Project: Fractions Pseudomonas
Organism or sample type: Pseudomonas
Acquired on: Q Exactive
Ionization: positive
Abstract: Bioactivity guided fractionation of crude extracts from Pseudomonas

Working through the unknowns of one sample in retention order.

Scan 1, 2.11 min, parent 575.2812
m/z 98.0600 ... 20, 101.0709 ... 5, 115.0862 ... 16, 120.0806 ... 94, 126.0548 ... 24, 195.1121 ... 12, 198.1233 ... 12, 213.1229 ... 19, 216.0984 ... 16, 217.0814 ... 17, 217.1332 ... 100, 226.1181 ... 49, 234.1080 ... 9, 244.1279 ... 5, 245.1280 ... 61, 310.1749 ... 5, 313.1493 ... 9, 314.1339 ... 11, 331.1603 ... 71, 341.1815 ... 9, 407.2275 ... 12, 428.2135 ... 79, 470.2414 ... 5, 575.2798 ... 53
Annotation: [M+H]+ of C27H38N6O8; probably NC(=O)CCC(NC(=O)C1CCCN1C(=O)C1CCCN1C(=O)C(N)Cc1ccccc1)C(=O)NC(CO)C(=O)O or a near isomer. Class: Polypeptides. (p = 0.77).
Structure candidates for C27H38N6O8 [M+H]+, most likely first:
77% NC(=O)CCC(NC(=O)C1CCCN1C(=O)C1CCCN1C(=O)C(N)Cc1ccccc1)C(=O)NC(CO)C(=O)O
23% other
Annotated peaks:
575.2798: C27H39N6O8+ precursor
470.2414: C24H32N5O5+
428.2135: C18H30N5O7+
341.1815: C15H25N4O5+
331.1603: C13H23N4O6+
314.1339: C13H20N3O6+
313.1493: C13H21N4O5+
310.1749: C15H24N3O4+
245.1280: C14H17N2O2+
244.1279: C10H18N3O4+
234.1080: C8H16N3O5+
226.1181: C10H16N3O3+
217.1332: C13H17N2O+
216.0984: C8H14N3O4+
213.1229: C10H17N2O3+
198.1233: C9H16N3O2+
195.1121: C10H15N2O2+
126.0548: C6H8NO2+
120.0806: C8H10N+
115.0862: C5H11N2O+
101.0709: C4H9N2O+
98.0600: C5H8NO+

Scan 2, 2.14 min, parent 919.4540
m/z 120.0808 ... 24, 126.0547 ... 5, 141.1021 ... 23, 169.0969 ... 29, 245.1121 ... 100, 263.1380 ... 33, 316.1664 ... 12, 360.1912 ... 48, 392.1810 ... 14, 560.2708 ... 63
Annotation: Ion C46H63N8O12+, likely [M+H]+ of C46H62N8O12; structure open. (p = 0.90).
Annotated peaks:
316.1664: C17H22N3O3+
169.0969: C8H13N2O2+
141.1021: C7H13N2O+
126.0547: C6H8NO2+
120.0808: C8H10N+

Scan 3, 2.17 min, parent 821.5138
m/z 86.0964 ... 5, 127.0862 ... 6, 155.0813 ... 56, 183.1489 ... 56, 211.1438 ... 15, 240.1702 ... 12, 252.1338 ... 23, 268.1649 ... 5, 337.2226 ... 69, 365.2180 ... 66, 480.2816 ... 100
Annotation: Ion C40H69N8O10+, likely [2M+H]+ of C20H34N4O5; structure open. This ion alone may not settle the call. (p = 0.79).
Annotated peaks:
268.1649: C13H22N3O3+
252.1338: C12H18N3O3+
240.1702: C12H22N3O2+
211.1438: C11H19N2O2+
183.1489: C10H19N2O+
155.0813: C7H11N2O2+
127.0862: C6H11N2O+
86.0964: C5H12N+

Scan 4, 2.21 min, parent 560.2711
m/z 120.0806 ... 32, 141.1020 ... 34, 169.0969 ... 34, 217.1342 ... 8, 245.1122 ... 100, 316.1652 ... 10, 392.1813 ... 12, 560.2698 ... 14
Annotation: [M+H]+ of C27H37N5O8; probably CC(N)C(=O)N1CCCC1C(=O)NC(Cc1ccccc1)C(=O)N1CCCC1C(=O)NC(CCC(=O)O)C(=O)O or a near isomer. Class: Polypeptides. (p = 0.77).
Structure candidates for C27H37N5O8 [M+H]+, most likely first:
77% CC(N)C(=O)N1CCCC1C(=O)NC(Cc1ccccc1)C(=O)N1CCCC1C(=O)NC(CCC(=O)O)C(=O)O
23% other
Annotated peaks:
560.2698: C27H38N5O8+ precursor
392.1813: C19H26N3O6+
316.1652: C17H22N3O3+
245.1122: C10H17N2O5+
217.1342: C13H17N2O+
169.0969: C8H13N2O2+
141.1020: C7H13N2O+
120.0806: C8H10N+

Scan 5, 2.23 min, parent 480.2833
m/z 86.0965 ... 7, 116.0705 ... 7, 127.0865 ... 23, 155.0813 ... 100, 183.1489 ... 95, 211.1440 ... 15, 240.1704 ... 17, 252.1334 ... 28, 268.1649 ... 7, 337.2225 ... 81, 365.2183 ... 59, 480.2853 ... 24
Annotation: [M+H]+ of C23H37N5O6; a weak lead is CCC(C)C(NC(=O)C1CCCN1C(=O)CNC(=O)C1CCCN1)C(=O)N1CCCC1C(=O)O or something close to it. Class: Polypeptides. (p = 0.57).
Structure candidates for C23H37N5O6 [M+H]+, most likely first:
57% CCC(C)C(NC(=O)C1CCCN1C(=O)CNC(=O)C1CCCN1)C(=O)N1CCCC1C(=O)O
3% CC(C)CC(NC(=O)C1CCCN1C(=O)CNC(=O)C1CCCN1)C(=O)N1CCCC1C(=O)O (in silico)
40% other
Annotated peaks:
480.2853: C23H38N5O6+ precursor
365.2183: C18H29N4O4+
337.2225: C17H29N4O3+
268.1649: C13H22N3O3+
252.1334: C12H18N3O3+
240.1704: C12H22N3O2+
211.1440: C11H19N2O2+
183.1489: C10H19N2O+
155.0813: C7H11N2O2+
127.0865: C6H11N2O+
116.0705: C5H10NO2+
86.0965: C5H12N+

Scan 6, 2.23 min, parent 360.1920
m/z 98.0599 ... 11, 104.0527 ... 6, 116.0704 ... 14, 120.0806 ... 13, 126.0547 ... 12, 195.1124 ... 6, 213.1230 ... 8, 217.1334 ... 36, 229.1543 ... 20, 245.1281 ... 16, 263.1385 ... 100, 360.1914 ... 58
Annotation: [M+H]+ of C19H25N3O4; a weak lead is Pro-Pro-Phe, O=C(O)C(Cc1ccccc1)NC(=O)C1CCCN1C(=O)C1CCCN1 or something close to it. Class: Polypeptides. (p = 0.56).
Structure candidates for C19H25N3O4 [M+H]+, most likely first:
56% Pro-Pro-Phe, O=C(O)C(Cc1ccccc1)NC(=O)C1CCCN1C(=O)C1CCCN1
9% Pro-Phe-Pro, O=C(NC(Cc1ccccc1)C(=O)N1CCCC1C(=O)O)C1CCCN1
35% other
Annotated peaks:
360.1914: C19H26N3O4+ precursor
263.1385: C14H19N2O3+ (loss of C5H7NO)
245.1281: C14H17N2O2+
229.1543: C11H21N2O3+
217.1334: C13H17N2O+
213.1230: C10H17N2O3+
195.1124: C10H15N2O2+
126.0547: C6H8NO2+
120.0806: C8H10N+
116.0704: C5H10NO2+
98.0599: C5H8NO+

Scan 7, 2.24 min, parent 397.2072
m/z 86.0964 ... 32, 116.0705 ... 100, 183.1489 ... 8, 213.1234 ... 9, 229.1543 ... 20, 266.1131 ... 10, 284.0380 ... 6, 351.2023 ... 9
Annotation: Ion C18H29N4O6+, likely [M+H]+ of C18H28N4O6; structure open. Class: Polypeptides. This scan alone may not settle the call. (p = 0.85).
Structure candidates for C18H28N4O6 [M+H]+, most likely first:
15% CCC(C)C(NC(=O)C1CCCN1C(=O)CNC(=O)C1CCC(=O)N1)C(=O)O (in silico)
4% CC(C)CC(NC(=O)C1CCCN1C(=O)CNC(=O)C1CCC(=O)N1)C(=O)O (in silico)
81% other
Annotated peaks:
351.2023: C17H27N4O4+ (loss of CH2O2)
266.1131: C12H16N3O4+
229.1543: C11H21N2O3+
213.1234: C10H17N2O3+
183.1489: C10H19N2O+
116.0705: C5H10NO2+
86.0964: C5H12N+

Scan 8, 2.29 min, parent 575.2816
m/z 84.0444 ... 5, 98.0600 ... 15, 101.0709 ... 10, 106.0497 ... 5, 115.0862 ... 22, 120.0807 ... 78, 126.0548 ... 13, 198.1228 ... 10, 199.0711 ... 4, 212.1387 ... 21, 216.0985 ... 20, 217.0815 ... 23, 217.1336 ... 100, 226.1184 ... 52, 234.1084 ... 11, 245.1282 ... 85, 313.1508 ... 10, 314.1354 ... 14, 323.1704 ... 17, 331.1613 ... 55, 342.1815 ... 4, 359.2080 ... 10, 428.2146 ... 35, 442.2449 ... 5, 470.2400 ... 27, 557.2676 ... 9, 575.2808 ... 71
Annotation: [M+H]+ of C27H38N6O8; probably NC(=O)CCC(NC(=O)C1CCCN1C(=O)C1CCCN1C(=O)C(N)Cc1ccccc1)C(=O)NC(CO)C(=O)O or a near isomer. Class: Polypeptides. (p = 0.78).
Structure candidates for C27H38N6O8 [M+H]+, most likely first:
78% NC(=O)CCC(NC(=O)C1CCCN1C(=O)C1CCCN1C(=O)C(N)Cc1ccccc1)C(=O)NC(CO)C(=O)O
22% other
Annotated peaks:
575.2808: C27H39N6O8+ precursor
557.2676: C27H37N6O7+ (loss of H2O)
470.2400: C24H32N5O5+
342.1815: C19H24N3O3+
331.1613: C13H23N4O6+
314.1354: C13H20N3O6+
313.1508: C13H21N4O5+
245.1282: C14H17N2O2+
234.1084: C8H16N3O5+
226.1184: C10H16N3O3+
217.1336: C13H17N2O+
216.0985: C8H14N3O4+
212.1387: C10H18N3O2+
198.1228: C9H16N3O2+
126.0548: C6H8NO2+
120.0807: C8H10N+
115.0862: C5H11N2O+
106.0497: C3H8NO3+
101.0709: C4H9N2O+
98.0600: C5H8NO+
84.0444: C4H6NO+

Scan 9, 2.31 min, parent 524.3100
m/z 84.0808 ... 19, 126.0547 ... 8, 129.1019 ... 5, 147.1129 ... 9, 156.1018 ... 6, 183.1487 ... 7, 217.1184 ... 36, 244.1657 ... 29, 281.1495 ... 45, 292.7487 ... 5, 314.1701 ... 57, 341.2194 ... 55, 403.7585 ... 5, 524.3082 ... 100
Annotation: Ion C25H42N5O7+, likely [M+H]+ of C25H41N5O7; structure open. (p = 0.72).
Annotated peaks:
524.3082: C25H42N5O7+ precursor
314.1701: C14H24N3O5+
281.1495: C14H21N2O4+
244.1657: C11H22N3O3+
217.1184: C9H17N2O4+
183.1487: C10H19N2O+
156.1018: C8H14NO2+
147.1129: C6H15N2O2+
129.1019: C6H13N2O+
126.0547: C6H8NO2+
84.0808: C5H10N+

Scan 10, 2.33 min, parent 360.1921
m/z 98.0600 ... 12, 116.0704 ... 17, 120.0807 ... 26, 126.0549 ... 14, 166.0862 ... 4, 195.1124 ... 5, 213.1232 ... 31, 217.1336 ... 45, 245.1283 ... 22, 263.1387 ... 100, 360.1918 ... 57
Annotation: [M+H]+ of C19H25N3O4; a weak lead is Pro-Pro-Phe, O=C(O)C(Cc1ccccc1)NC(=O)C1CCCN1C(=O)C1CCCN1 or something close to it. Class: Polypeptides. (p = 0.57).
Structure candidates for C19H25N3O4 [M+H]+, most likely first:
57% Pro-Pro-Phe, O=C(O)C(Cc1ccccc1)NC(=O)C1CCCN1C(=O)C1CCCN1
9% Pro-Phe-Pro, O=C(NC(Cc1ccccc1)C(=O)N1CCCC1C(=O)O)C1CCCN1
34% other
Annotated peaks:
360.1918: C19H26N3O4+ precursor
263.1387: C14H19N2O3+ (loss of C5H7NO)
245.1283: C14H17N2O2+
217.1336: C13H17N2O+
213.1232: C10H17N2O3+
195.1124: C10H15N2O2+
166.0862: C9H12NO2+
126.0549: C6H8NO2+
120.0807: C8H10N+
116.0704: C5H10NO2+
98.0600: C5H8NO+

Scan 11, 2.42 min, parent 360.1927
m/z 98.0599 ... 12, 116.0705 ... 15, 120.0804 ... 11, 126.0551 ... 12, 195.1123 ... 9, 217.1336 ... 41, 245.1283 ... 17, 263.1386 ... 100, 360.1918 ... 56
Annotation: [M+H]+ of C19H25N3O4; a weak lead is Pro-Pro-Phe, O=C(O)C(Cc1ccccc1)NC(=O)C1CCCN1C(=O)C1CCCN1 or something close to it. Class: Polypeptides. (p = 0.57).
Structure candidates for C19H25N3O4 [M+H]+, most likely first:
57% Pro-Pro-Phe, O=C(O)C(Cc1ccccc1)NC(=O)C1CCCN1C(=O)C1CCCN1
9% Pro-Phe-Pro, O=C(NC(Cc1ccccc1)C(=O)N1CCCC1C(=O)O)C1CCCN1
34% other
Annotated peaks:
360.1918: C19H26N3O4+ precursor
263.1386: C14H19N2O3+ (loss of C5H7NO)
245.1283: C14H17N2O2+
217.1336: C13H17N2O+
195.1123: C10H15N2O2+
126.0551: C6H8NO2+
120.0804: C8H10N+
116.0705: C5H10NO2+
98.0599: C5H8NO+

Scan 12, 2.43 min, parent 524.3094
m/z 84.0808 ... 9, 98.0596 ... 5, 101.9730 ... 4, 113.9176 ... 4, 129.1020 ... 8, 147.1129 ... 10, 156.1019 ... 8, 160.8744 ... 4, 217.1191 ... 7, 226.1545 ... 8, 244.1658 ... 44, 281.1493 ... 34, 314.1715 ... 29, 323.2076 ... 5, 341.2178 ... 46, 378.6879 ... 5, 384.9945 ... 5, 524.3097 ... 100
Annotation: Ion formula probably C25H42N5O7+. (p = 0.73).
Annotated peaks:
524.3097: C25H42N5O7+ precursor
341.2178: C16H29N4O4+
314.1715: C14H24N3O5+
281.1493: C14H21N2O4+
244.1658: C11H22N3O3+
226.1545: C11H20N3O2+
217.1191: C9H17N2O4+
156.1019: C8H14NO2+
147.1129: C6H15N2O2+
129.1020: C6H13N2O+
98.0596: C5H8NO+
84.0808: C5H10N+

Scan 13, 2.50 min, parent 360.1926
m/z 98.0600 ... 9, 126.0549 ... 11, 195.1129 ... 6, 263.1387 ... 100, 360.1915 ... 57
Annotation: [M+H]+ of C19H25N3O4; a weak lead is Pro-Pro-Phe, O=C(O)C(Cc1ccccc1)NC(=O)C1CCCN1C(=O)C1CCCN1 or something close to it. Class: Polypeptides. (p = 0.54).
Structure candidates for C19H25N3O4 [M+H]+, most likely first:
54% Pro-Pro-Phe, O=C(O)C(Cc1ccccc1)NC(=O)C1CCCN1C(=O)C1CCCN1
9% Pro-Phe-Pro, O=C(NC(Cc1ccccc1)C(=O)N1CCCC1C(=O)O)C1CCCN1
37% other
Annotated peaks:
360.1915: C19H26N3O4+ precursor
263.1387: C14H19N2O3+ (loss of C5H7NO)
195.1129: C10H15N2O2+
126.0549: C6H8NO2+
98.0600: C5H8NO+

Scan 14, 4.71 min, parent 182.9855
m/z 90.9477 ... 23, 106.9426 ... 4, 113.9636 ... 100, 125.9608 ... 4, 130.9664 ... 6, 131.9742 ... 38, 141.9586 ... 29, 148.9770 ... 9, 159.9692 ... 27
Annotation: Reads as inorganic or metal-containing ion. (p = 0.80)

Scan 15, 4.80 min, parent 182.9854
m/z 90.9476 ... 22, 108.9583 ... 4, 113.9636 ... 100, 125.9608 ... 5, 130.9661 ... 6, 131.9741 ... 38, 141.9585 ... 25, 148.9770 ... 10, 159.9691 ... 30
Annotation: Likely iron adduct ion: FeC5H7N2O2+. (p = 0.91)

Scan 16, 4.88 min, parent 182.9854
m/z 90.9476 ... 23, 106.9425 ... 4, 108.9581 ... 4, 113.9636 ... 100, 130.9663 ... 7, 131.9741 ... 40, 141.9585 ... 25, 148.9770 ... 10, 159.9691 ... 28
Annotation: Reads as inorganic or metal-containing ion. (p = 0.80)
